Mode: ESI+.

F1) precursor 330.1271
120.0810 (29) [C8H10N+]
125.0964 (14) [C8H13O+]
149.0601 (28) [C9H9O2+]
149.0712 (59) [C8H9N2O+ (piece *c1nc2ccc(OC)cc2[nH]1)]
150.0918 (15) [C9H12NO+ (piece *Cc1ncc(C)c(OC)c1C)]
151.0994 (19) [C9H13NO+•]
168.1021 (44) [C9H14NO2+]
182.0638 (100) [C9H12NOS+ (piece *SCc1ncc(C)c(OC)c1C)]
183.1018 (22)
237.1122 (16)
277.1437 (17)
295.1545 (18)
297.1474 (20) [C17H19N3O2+•]
330.1271 (97) [C17H20N3O2S+ precursor]
What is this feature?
Likely Ufiprazole, COc1ccc2nc(SCc3ncc(C)c(OC)c3C)[nH]c2c1 (C17H19N3O2S, [M+H]+). Class: Benzimidazoles. Retention 190 s.
Structure candidates for C17H19N3O2S [M+H]+, most likely first: 75% Ufiprazole, COc1ccc2nc(SCc3ncc(C)c(OC)c3C)[nH]c2c1; 5% COc1c(C)cnc(CSC2=Nc3nc(CO)ccc3C2)c1C; 5% COc1ccc2[nH]c(SCc3ncc(C)c(OC)c3C)cc2n1; 15% something else

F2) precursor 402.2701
59.0496 (78) [C3H7O+]
72.0811 (4)
85.0650 (6) [C5H9O+]
86.0966 (4)
89.0598 (81) [C4H9O2+]
90.0632 (4)
103.0755 (100) [C5H11O2+]
104.0789 (6)
133.0863 (54) [C6H13O3+]
147.1019 (30) [C7H15O3+]
177.1127 (10) [C8H17O4+]
247.0266 (17)
289.0796 (5)
385.2437 (13) [C17H37O9+]
What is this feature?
[M+NH4]+ of C17H36O9; best candidate, uncertain: COCCOCCOCCOCCOCCOCCOCCOCCO. Class: Organooxygen compounds. Retention 160 s.
Structure candidates for C17H36O9 [M+NH4]+, most likely first: 69% COCCOCCOCCOCCOCCOCCOCCOCCO; 31% something else

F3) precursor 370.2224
155.0857 (29) [C12H11+]
169.1013 (75) [C13H13+]
171.1170 (37) [C13H15+]
185.1326 (38) [C14H17+]
187.1119 (41) [C13H15O+]
195.1171 (50) [C15H15+]
197.1330 (100) [C15H17+]
211.1485 (76) [C16H19+]
221.1327 (77) [C17H17+]
229.1590 (38) [C16H21O+]
239.1429 (53) [C17H19O+]
263.1432 (42)
281.1537 (56) [C19H21O2+]
299.1640 (56) [C19H23O3+]
What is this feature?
C19H32NO6+; most likely C19H28O6 as [M+NH4]+. No structure assigned. Retention 184 s.

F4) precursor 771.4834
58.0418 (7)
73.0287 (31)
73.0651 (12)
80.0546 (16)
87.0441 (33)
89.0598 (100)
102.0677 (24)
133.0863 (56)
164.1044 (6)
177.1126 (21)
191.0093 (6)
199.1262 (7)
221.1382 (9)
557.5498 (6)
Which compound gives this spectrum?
Fragments with one fitting formula: 133.0863 C6H13O3+, 89.0598 C4H9O2+, 87.0441 C4H7O2+, 73.0651 C4H9O+, 73.0287 C3H5O2+. Commonly read as 133.0863 (polyethylene glycol unit), 89.0598 (polyethylene glycol unit), though other structures fit. Retention 260 s.

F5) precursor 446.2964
59.0496 (83) [C3H7O+]
72.0811 (4)
84.0809 (4)
86.0966 (10)
87.0443 (8) [C4H7O2+]
89.0598 (100) [C4H9O2+]
99.0442 (5) [C5H7O2+]
103.0755 (96) [C5H11O2+ (piece *CCOCCOC)]
104.0790 (6)
133.0863 (59) [C6H13O3+]
147.1019 (37) [C7H15O3+ (piece *CCOCCOCCOC)]
165.0912 (4)
177.1123 (13) [C8H17O4+]
429.2696 (9) [C19H41O10+]
What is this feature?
Likely nonaethylene glycol monomethyl ether, COCCOCCOCCOCCOCCOCCOCCOCCOCCO (C19H40O10, [M+NH4]+). Retention 165 s.
Structure candidates for C19H40O10 [M+NH4]+, most likely first: 73% nonaethylene glycol monomethyl ether, COCCOCCOCCOCCOCCOCCOCCOCCOCCO; 27% something else

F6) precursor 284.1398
95.0491 (3) [C6H7O+]
97.0649 (3) [C6H9O+]
99.0442 (4) [C5H7O2+]
101.0598 (3) [C5H9O2+]
123.0808 (3) [C8H11O+]
146.0603 (5) [C9H8NO+]
167.1070 (3) [C10H15O2+]
188.0710 (8) [C11H10NO2+]
209.1177 (5)
249.1488 (4)
265.1414 (15)
266.1449 (5)
269.1160 (7) [C15H15N3O2+•]
284.1396 (100) [C16H18N3O2+ precursor]
What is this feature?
Tentative composition C16H18N3O2+. Another ion of the same compound would help confirm this. Retention 146 s.

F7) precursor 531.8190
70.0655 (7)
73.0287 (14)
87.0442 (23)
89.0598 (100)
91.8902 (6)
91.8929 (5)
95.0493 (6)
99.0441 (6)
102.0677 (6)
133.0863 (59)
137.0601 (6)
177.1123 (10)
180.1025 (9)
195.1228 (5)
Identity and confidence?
Fragments with one fitting formula: 137.0601 C8H9O2+, 133.0863 C6H13O3+, 99.0441 C5H7O2+, 95.0493 C6H7O+, 89.0598 C4H9O2+, 87.0442 C4H7O2+, 73.0287 C3H5O2+, 70.0655 C4H8N+. Commonly read as 133.0863 (polyethylene glycol unit), 89.0598 (polyethylene glycol unit), though other structures fit. Retention 180 s.

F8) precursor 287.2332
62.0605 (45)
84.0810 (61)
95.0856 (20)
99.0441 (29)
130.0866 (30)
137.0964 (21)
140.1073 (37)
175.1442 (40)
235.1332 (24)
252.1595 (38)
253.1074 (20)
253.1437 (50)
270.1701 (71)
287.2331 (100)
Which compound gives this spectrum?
Fragments with one fitting formula: 140.1073 C8H14NO+, 137.0964 C9H13O+, 130.0866 C6H12NO2+, 99.0441 C5H7O2+, 95.0856 C7H11+, 84.0810 C5H10N+, 62.0605 C2H8NO+. Commonly read as 84.0810 (lysine or pipecolate immonium), though other structures fit. Retention 166 s.

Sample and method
Organism or sample type: Homo sapiens
MS platform: Q Exactive
Study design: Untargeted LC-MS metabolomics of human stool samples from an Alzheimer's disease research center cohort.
This injection: material: stool
Project: U19 Stanford ADRC Samples
Accession: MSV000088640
